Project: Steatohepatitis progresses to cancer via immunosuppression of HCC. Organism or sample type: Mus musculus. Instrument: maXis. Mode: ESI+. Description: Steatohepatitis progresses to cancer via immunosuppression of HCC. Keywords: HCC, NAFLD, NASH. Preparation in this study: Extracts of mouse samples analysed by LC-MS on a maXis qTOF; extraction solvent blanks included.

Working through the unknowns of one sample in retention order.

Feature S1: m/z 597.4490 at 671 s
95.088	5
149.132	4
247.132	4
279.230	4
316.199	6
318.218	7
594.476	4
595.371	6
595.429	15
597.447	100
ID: Ion formula probably C36H62NaO5+. This ion alone may not settle the call.

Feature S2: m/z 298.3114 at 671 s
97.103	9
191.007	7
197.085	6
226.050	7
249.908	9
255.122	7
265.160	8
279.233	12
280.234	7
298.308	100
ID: Ion formula probably C19H40NO+. This scan alone may not settle the call.

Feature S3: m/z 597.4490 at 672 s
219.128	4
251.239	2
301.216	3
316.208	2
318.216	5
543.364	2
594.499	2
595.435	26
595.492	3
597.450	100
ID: Ion formula probably C36H62NaO5+. This ion alone may not settle the call.

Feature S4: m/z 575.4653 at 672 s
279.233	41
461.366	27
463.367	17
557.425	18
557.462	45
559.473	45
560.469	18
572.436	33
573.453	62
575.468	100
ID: Ion formula probably C36H63O5+. This scan alone may not settle the call.

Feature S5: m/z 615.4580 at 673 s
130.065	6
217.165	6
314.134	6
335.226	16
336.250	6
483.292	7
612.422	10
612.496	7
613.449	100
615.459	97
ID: Ion formula probably C36H64NaO6+. This scan alone may not settle the call.

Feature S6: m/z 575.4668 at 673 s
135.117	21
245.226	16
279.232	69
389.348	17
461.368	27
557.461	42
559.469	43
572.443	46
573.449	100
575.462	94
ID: Ion formula probably C36H63O5+. This scan alone may not settle the call.

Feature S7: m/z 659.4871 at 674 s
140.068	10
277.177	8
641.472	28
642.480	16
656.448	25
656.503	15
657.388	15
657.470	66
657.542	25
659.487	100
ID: Ion formula probably C40H67O7+. This scan alone may not settle the call.

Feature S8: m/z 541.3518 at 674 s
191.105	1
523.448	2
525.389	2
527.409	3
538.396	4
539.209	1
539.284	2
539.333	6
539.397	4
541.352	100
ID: No confident match or formula.

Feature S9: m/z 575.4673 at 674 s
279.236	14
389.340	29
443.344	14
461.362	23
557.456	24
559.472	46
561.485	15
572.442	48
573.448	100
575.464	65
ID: Ion formula probably C36H63O5+.

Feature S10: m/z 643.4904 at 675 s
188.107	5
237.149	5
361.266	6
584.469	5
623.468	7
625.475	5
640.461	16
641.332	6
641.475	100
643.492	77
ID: Ranked ion formulas (unconfirmed): C35H67N2O8+ (score 0.08, explains 77%).

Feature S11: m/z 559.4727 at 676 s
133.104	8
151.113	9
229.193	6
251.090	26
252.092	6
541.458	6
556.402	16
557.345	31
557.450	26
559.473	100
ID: Ion formula probably C36H63O4+. This scan alone may not settle the call.

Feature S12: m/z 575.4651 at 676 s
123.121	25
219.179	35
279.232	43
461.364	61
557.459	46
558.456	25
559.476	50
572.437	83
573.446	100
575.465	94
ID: Ion formula probably C36H63O5+. This scan alone may not settle the call.

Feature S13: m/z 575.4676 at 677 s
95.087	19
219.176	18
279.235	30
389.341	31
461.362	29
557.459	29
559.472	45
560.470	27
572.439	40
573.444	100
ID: Ion formula probably C36H63O5+. This scan alone may not settle the call.

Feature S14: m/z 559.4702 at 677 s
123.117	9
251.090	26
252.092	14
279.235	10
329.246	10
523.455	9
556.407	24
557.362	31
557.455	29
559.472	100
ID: Ion formula probably C36H63O4+. This scan alone may not settle the call.

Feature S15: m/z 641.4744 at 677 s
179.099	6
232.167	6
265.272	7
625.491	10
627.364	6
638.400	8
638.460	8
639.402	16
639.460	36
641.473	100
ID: Ion formula probably C40H65O6+. This scan alone may not settle the call.

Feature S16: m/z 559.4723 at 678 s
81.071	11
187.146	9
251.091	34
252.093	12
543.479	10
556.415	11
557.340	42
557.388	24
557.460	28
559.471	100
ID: Ion formula probably C36H63O4+.

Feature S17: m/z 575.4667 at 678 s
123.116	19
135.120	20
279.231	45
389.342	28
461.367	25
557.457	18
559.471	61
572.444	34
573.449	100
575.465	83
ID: Ion formula probably C36H63O5+.

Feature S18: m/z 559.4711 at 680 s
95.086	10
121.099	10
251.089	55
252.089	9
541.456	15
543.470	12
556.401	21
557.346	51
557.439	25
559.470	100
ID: Ion formula probably C36H63O4+.

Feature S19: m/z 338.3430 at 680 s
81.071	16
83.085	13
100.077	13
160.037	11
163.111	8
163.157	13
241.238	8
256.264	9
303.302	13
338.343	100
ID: The ion is C22H44NO+. This scan alone may not settle the call.

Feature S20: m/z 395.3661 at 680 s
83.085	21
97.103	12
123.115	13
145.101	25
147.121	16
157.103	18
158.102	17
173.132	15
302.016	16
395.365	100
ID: Ion formula probably C29H47+. This scan alone may not settle the call.

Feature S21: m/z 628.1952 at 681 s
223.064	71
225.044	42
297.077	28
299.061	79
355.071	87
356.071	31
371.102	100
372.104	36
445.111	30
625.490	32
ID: Likely siloxane background ion. Estimated probability 0.95.

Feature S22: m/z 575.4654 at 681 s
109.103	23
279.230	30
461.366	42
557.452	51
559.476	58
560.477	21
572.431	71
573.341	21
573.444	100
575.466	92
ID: Ion formula probably C36H63O5+. This scan alone may not settle the call.

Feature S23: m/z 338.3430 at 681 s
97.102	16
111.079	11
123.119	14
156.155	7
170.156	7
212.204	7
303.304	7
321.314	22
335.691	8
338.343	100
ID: Ion formula probably C22H44NO+.

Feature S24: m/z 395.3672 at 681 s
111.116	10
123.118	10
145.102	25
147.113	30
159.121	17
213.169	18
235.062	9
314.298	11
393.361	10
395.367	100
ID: Ion formula probably C29H47+. This scan alone may not settle the call.

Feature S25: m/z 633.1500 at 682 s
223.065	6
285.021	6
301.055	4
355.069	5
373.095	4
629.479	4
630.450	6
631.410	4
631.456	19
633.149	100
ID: Ion formula probably C27H30NaO16+. This ion alone may not settle the call.

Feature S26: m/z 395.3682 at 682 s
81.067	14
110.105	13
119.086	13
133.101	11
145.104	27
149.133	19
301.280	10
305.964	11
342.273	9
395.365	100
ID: Ion formula probably C29H47+. This scan alone may not settle the call.

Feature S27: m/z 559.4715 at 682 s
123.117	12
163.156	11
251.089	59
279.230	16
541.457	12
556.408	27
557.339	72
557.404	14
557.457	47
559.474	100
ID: Ion formula probably C36H63O4+.

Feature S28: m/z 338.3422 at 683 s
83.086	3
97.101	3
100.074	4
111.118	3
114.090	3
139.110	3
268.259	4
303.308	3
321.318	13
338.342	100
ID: C22H44NO+; most likely C22H43NO as [M+H]+. No structure assigned. Estimated probability 0.79.
Peak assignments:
  83.086 C6H11+
  97.101 C7H13+
  111.118 C8H15+
  114.090 C6H12NO+
  139.110 C9H15O+
  303.308 C22H39+ loss of H2O + NH3
  321.318 C22H41O+ loss of NH3
  338.342 C22H44NO+ precursor

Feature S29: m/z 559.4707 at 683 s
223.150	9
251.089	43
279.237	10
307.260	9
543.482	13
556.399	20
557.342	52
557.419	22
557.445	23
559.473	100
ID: Ion formula probably C36H63O4+. This scan alone may not settle the call.

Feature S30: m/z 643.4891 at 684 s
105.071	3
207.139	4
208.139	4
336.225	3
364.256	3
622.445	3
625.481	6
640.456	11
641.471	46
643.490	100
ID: Ion formula probably C38H68NaO6+. This scan alone may not settle the call.

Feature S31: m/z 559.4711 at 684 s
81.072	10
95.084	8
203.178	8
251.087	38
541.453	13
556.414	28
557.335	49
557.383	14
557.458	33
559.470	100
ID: Ion formula probably C36H63O4+. This scan alone may not settle the call.

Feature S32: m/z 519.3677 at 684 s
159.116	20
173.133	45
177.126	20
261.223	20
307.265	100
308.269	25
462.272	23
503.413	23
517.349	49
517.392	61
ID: Unassigned.

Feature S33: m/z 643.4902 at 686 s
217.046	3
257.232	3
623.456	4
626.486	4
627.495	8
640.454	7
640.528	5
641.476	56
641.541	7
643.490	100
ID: Ion formula probably C38H68NaO6+. This scan alone may not settle the call.

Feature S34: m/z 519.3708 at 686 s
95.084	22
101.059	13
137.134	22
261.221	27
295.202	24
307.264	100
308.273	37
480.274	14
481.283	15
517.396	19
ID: By mass alone: 137.134 C10H17+.
